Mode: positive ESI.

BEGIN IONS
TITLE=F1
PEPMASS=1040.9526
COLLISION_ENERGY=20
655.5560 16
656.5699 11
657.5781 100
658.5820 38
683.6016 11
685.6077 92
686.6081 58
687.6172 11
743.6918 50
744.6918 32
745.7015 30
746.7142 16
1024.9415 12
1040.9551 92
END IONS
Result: Ion formula C67H126NO6+; adduct and structure open. A better scan would help confirm this. Elutes at 683 s.

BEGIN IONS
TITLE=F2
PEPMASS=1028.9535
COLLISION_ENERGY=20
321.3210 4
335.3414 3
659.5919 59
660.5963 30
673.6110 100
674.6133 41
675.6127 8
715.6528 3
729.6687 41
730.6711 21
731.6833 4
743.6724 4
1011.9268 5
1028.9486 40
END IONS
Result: Ion formula C66H126NO6+; adduct and structure open. A better scan would help confirm this. Elutes at 683 s.

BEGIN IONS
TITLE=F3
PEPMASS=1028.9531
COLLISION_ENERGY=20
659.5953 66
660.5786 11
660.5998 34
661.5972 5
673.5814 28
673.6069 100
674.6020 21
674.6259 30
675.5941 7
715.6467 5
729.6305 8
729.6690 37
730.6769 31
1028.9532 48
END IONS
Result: Ion formula C66H126NO6+; adduct and structure open. A better scan would help confirm this. Elutes at 684 s.

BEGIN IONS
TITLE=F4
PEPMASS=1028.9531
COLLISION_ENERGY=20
645.5489 6
646.5861 6
659.5947 95 C43H79O4+
660.5986 36
661.5989 6
673.6086 100
674.5868 11 C43H78O5+•
674.6163 46
675.6161 16 C43H81NO4+•
729.6724 41 C48H89O4+
730.6701 36 C47H88NO4+
731.6713 6
1011.9355 9 C66H123O6+
1028.9518 47 C66H126NO6+ (precursor)
END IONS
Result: Ion formula C66H126NO6+; adduct and structure open. Class: Glycerolipids. A better scan would help confirm this. Elutes at 685 s.

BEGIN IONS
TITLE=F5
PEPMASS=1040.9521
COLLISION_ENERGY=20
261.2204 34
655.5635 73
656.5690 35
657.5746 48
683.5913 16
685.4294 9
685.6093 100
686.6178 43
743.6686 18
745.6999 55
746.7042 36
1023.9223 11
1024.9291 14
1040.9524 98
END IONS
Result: Ion formula probably C67H126NO6+. A better scan would help confirm this. Elutes at 685 s.

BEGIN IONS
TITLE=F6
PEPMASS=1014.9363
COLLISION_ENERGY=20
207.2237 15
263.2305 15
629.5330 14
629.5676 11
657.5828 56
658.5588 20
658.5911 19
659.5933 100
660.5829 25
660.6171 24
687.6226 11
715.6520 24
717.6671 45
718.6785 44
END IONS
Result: Ion formula probably C65H124NO6+. A better scan would help confirm this. Elutes at 685 s.

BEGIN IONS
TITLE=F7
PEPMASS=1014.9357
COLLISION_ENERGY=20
263.2284 11
629.5502 9 C41H73O4+
630.5457 9 C40H72NO4+
657.5852 45
658.5811 19
659.5952 100 C43H79O4+
660.5940 43 C42H78NO4+
687.6286 11 C45H83O4+
715.6558 10
716.6665 15 C47H88O4+•
717.6705 40
718.6696 19 C46H88NO4+
719.6832 10
1014.9345 43 C65H124NO6+ (precursor)
END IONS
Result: Ion formula probably C65H124NO6+. Class: Glycerolipids. A better scan would help confirm this. Elutes at 686 s.

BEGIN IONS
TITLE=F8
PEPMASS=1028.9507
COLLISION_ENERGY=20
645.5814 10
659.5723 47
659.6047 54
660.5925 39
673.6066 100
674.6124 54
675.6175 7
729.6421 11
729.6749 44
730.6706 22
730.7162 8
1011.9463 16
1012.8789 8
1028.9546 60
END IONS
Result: Ion formula C66H126NO6+; adduct and structure open. Elutes at 686 s.

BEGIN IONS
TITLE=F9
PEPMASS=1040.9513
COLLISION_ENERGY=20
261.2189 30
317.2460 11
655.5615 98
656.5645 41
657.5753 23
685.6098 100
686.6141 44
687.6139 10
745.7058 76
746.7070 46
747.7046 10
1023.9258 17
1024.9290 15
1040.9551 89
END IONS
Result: Ion formula C67H126NO6+; adduct and structure open. A better scan would help confirm this. Elutes at 687 s.

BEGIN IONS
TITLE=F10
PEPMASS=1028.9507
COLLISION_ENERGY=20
137.1236 5
646.5806 5
659.5944 67 C43H79O4+
660.5770 14
660.6008 32
661.5966 9
661.9250 10
673.6098 100 C44H81O4+
674.6157 58
675.6180 13
729.6746 52 C48H89O4+
730.6846 24 C48H90O4+•
731.6743 9
1028.9404 34
END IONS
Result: Ion formula probably C66H126NO6+. Elutes at 687 s.

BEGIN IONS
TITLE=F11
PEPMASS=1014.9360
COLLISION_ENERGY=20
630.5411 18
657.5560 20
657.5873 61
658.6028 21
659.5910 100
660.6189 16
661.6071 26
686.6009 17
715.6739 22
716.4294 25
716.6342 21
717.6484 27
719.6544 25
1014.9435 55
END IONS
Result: Ion formula probably C65H124NO6+. A better scan would help confirm this. Elutes at 687 s.

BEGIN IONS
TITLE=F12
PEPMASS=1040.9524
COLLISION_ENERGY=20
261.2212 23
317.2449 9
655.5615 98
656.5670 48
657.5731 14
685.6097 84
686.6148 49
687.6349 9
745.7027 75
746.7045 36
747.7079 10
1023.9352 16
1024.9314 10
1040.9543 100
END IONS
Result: Ion formula probably C67H126NO6+. A better scan would help confirm this. Elutes at 688 s.

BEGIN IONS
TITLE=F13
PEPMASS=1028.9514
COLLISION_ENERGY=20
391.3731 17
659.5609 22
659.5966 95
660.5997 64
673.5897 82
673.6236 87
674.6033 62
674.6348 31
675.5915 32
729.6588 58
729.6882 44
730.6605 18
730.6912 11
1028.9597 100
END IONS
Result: Ion formula C66H126NO6+; adduct and structure open. A better scan would help confirm this. Elutes at 688 s.

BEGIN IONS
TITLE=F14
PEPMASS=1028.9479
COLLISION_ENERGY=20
645.5685 7
659.5892 49
659.6152 16 C40H83O6+
660.5891 37
660.6368 7
673.6149 100 C44H81O4+
674.6038 38
675.6354 10
729.6655 53 C47H87NO4+•
729.7006 13
730.6857 15 C48H90O4+•
744.7100 8 C45H94NO6+
1012.9368 6
1028.9568 46 C66H126NO6+ (precursor)
END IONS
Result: Ion formula probably C66H126NO6+. Elutes at 688 s.

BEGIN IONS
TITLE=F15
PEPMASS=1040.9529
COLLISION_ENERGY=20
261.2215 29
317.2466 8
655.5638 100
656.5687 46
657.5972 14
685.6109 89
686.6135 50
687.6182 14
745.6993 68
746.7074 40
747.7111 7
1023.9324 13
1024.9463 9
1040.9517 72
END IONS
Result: Ion formula C67H126NO6+; adduct and structure open. A better scan would help confirm this. Elutes at 689 s.

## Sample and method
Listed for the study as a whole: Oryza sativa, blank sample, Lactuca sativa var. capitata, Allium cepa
Mass spectrometer: Waters Xevo G2 Q-Tof
This injection: tissue: seed; organism: Brassica napus
Data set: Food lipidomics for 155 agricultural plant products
